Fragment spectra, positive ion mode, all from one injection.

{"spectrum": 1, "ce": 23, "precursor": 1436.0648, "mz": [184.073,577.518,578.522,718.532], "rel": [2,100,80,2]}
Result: The ion is C78H153N2O16P2+. Another ion of the same compound would help confirm this. Much of the strong signal is not assigned to this ion. tR 448 s.

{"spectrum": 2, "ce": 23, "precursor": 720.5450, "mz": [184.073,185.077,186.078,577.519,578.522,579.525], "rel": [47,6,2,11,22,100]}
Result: The ion is C39H77NO8P+. Class: Glycerophospholipids. What was isolated is the M+2 isotope of that ion. tR 447 s.

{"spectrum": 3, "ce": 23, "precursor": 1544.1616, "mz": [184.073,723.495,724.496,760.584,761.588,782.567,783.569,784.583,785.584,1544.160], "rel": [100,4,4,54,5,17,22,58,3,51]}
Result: The ion is C86H165N2O16P2+. Another ion of the same compound would help confirm this. tR 448 s.

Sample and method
Species: Homo sapiens
MS platform: Thermo Orbitrap Exploris 240
Study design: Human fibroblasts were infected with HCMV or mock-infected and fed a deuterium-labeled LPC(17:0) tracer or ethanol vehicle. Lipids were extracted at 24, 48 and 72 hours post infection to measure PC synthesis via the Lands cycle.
This injection: strain: HFF-hTERT fibroblasts; material: cultured fibroblast cells; treatment: mock infection; time: 72 hours post infection
Data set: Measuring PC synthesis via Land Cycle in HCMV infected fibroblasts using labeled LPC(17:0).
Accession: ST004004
